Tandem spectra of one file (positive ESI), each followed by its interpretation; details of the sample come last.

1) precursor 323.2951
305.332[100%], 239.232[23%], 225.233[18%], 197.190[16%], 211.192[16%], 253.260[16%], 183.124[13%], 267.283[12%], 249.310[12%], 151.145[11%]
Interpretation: The ion is C21H39O2+. This scan alone may not settle the call. Much of the strong signal is not assigned to this ion. Eluted at 28.5 min.

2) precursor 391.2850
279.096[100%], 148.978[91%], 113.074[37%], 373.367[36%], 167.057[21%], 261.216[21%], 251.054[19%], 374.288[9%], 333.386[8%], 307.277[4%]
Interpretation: Best ion formula, uncertain: C24H39O4+. This scan alone may not settle the call. Much of the strong signal is not assigned to this ion. Eluted at 28.5 min.

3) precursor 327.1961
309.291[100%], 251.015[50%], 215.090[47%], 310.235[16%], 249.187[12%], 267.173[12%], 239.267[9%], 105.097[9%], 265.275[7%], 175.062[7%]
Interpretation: The ion is C21H27O3+. This scan alone may not settle the call. Eluted at 28.6 min.

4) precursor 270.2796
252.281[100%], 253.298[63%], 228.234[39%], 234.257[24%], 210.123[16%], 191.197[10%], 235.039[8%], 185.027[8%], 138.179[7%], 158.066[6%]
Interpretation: Best ion formula, uncertain: C17H36NO+. Much of the strong signal is not assigned to this ion. Eluted at 28.8 min.

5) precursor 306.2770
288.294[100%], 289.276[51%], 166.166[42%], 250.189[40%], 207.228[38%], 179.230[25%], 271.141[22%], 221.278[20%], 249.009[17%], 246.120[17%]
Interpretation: Best ion formula, uncertain: C18H37NNaO+. Another ion of the same compound would help confirm this. Eluted at 29.3 min.

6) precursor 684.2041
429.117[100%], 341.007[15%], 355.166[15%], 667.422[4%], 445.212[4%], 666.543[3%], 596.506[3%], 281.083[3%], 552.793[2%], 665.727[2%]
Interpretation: Reads as siloxane background ion. This scan alone may not settle the call. Estimated probability 0.93. Eluted at 28.8 min.

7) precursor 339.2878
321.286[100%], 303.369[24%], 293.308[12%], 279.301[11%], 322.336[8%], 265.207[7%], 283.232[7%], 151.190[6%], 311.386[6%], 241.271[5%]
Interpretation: The ion is C21H39O3+. This scan alone may not settle the call. Much of the strong signal is not assigned to this ion. Eluted at 29.0 min.

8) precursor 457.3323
195.138[100%] [C12H19O2+], 457.332[34%] [C29H45O4+ (precursor)], 401.222[22%], 109.101[18%] [C8H13+], 151.148[17%] [C11H19+], 247.169[12%] [C16H23O2+], 149.132[10%] [C11H17+], 325.162[9%], 200.163[8%], 139.075[8%] [C8H11O2+]
Interpretation: Best ion formula, uncertain: C29H45O4+. This scan alone may not settle the call. Estimated probability 0.70. Eluted at 29.2 min.

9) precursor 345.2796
201.128[100%] [C14H17O+ (C9H20O lost)], 327.292[19%], 219.173[11%] [C15H23O+ (C8H14O lost)], 173.165[6%], 328.237[4%], 271.227[3%], 201.977[3%], 149.132[3%], 285.323[2%]
Interpretation: The ion is C23H37O2+. This scan alone may not settle the call. Estimated probability 0.94. Eluted at 28.7 min.

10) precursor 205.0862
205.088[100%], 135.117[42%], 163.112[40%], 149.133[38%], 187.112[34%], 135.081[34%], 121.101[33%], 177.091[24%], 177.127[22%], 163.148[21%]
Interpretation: The ion is C12H13O3+. This scan alone may not settle the call. Eluted at 28.9 min.

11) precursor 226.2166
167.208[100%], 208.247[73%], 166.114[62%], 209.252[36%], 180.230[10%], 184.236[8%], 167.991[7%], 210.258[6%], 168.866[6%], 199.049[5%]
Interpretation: Best ion formula, uncertain: C14H28NO+. This scan alone may not settle the call. Much of the strong signal is not assigned to this ion. Eluted at 29.1 min.

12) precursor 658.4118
341.211[100%] [C22H29O3+], 285.148[100%] [C18H21O3+], 135.080[54%] [C9H11O+], 133.065[12%] [C9H9O+], 189.127[6%] [C13H17O+], 191.106[3%], 173.096[3%]
Interpretation: Likely formula C41H52O6 ([M+NH4]+, ion C41H56NO6+). Estimated probability 0.87. Eluted at 28.4 min.
Candidates for C41H52O6 [M+NH4]+, with the chance of each: 0.22 CC(C)(C)c1ccc(OCC(O)COc2ccc(C(C)(C)c3ccc(OCC(O)COc4ccc(C(C)(C)C)cc4)cc3)cc2)cc1 (in silico) | 0.78 something else

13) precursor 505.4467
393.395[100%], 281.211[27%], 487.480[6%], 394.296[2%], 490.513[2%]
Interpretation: Ranked ion formulas (unconfirmed): C30H57N4O2+, score 0.13. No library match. Eluted at 28.6 min.

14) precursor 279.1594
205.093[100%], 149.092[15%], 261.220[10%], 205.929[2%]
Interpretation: The ion is C16H23O4+. This scan alone may not settle the call. Much of the strong signal is not assigned to this ion. Eluted at 29.0 min.

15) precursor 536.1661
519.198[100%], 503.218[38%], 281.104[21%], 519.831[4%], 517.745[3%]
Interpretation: Reads as siloxane background ion. This scan alone may not settle the call. Estimated probability 0.93. Eluted at 28.5 min.

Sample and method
Species: Homo sapiens
Acquired on: LTQ Orbitrap Velos
Sample metadata: time: 48 h; treatment: icMERS-CoV infection; method: lipidomics LC-MS/MS, HSST3 column, positive mode; material: primary lung fibroblasts
Dataset: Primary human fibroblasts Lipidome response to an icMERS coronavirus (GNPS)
